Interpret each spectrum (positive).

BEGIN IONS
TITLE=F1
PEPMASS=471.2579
227.127 100 C12H19O4+
453.249 78 C24H37O8+ (H2O lost)
245.138 47 C12H21O5+
469.145 37
163.112 28 C11H15O+
137.130 27
189.111 24 C9H17O4+
261.111 23
283.156 22
454.340 22
209.116 20 C12H17O3+
228.132 20
135.117 18
167.106 16 C10H15O2+
433.233 16
171.101 15 C9H15O3+
246.137 15
125.055 15
END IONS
Ion formula probably C24H39O9+. tR 290 s.

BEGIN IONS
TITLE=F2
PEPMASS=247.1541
89.022 100 C3H5O3+ (C9H18O2 lost)
145.085 92 C7H13O3+ (C5H10O2 lost)
117.017 15 C4H5O4+ (C8H18O lost)
201.146 14
191.092 11 C8H15O5+ (C4H8 lost)
135.027 10 C4H7O5+ (C8H16 lost)
146.089 9
107.031 7
247.153 7 C12H23O5+ precursor
147.089 6
236.098 4
163.149 4
204.175 4
210.117 4
91.026 3
144.989 3
211.132 3
229.143 3
END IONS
Likely formula C12H22O5 ([M+H]+, ion C12H23O5+). A better scan would help confirm this. tR 290 s.
Structure candidates for C12H22O5 [M+H]+, most likely first: dibutyl (s)-malate, CCCCOC(=O)CC(O)C(=O)OCCCC (17%) | butyl 2-(2-butoxy-2-oxoethoxy)acetate, CCCCOC(=O)COCC(=O)OCCCC (5%) | something else (78%)

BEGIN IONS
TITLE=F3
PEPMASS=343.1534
163.075 100 C10H11O2+ (C10H12O3 lost)
105.032 28
240.231 18
109.101 11 C8H13+
171.099 11
290.189 10
106.037 10
95.083 10
209.047 7
163.104 7
213.206 7
333.146 7
212.232 6
132.102 6
140.072 6
274.954 6
99.055 6
189.114 6
END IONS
[M+H]+ of C20H22O5; probably Di(propylene glycol) dibenzoate, CC(COCC(C)OC(=O)c1ccccc1)OC(=O)c1ccccc1 or a near isomer. tR 301 s.
Structure candidates for C20H22O5 [M+H]+, most likely first: Di(propylene glycol) dibenzoate, CC(COCC(C)OC(=O)c1ccccc1)OC(=O)c1ccccc1 (43%) | 3-(3-benzoyloxypropoxy)propyl benzoate, O=C(OCCCOCCCOC(=O)c1ccccc1)c1ccccc1 (4%) | 2-(2-benzoyloxypropoxy)propyl benzoate, CC(COC(=O)c1ccccc1)OCC(C)OC(=O)c1ccccc1 (3%) | something else (50%)

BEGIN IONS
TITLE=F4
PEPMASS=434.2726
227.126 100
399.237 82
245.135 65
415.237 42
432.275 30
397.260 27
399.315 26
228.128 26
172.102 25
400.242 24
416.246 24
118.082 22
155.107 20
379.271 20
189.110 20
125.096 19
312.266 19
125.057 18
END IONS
By mass alone: 155.107 C9H15O2+, 125.096 C8H13O+. No formula scored well. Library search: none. tR 285 s.

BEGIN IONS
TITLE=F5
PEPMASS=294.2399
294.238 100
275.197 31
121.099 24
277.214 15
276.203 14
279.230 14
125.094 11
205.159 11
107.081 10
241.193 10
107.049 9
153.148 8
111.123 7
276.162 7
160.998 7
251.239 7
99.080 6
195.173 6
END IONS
The ion is C16H33NNaO2+. Another ion of the same compound would help confirm this. tR 298 s.

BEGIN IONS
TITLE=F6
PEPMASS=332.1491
149.060 100 C9H9O2+ (C9H13NO3 lost)
105.032 12 C7H5O+
330.263 12
270.243 10
150.063 10
279.233 8
116.071 8
315.118 6
95.085 5 C7H11+
280.236 4
125.094 3
295.232 3
121.100 3
151.064 3
297.210 3
109.100 3
297.239 2
277.217 2
END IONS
Ion formula probably C18H22NO5+. tR 293 s.

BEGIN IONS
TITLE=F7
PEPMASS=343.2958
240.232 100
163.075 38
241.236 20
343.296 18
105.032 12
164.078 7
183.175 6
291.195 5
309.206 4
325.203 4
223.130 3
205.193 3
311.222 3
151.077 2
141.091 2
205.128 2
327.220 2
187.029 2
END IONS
Candidate ion formulas, none certain: C19H39N2O3+, score 0.39. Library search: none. tR 287 s.

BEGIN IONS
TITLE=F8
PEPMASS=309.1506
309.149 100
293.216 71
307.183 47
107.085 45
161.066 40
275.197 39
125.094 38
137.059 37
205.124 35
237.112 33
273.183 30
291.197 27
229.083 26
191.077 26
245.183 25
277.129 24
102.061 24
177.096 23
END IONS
Ion formula probably C20H21O3+. A better scan would help confirm this. Much of the strong signal is not assigned to this ion. tR 294 s.

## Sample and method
Species: Homo sapiens
MS platform: maXis
Study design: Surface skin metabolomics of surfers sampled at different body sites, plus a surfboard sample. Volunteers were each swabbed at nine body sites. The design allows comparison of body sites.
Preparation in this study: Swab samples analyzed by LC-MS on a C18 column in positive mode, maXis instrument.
This injection: method: C18 column, positive mode, maXis; material: skin swab, hand
Study: Surferbiome London
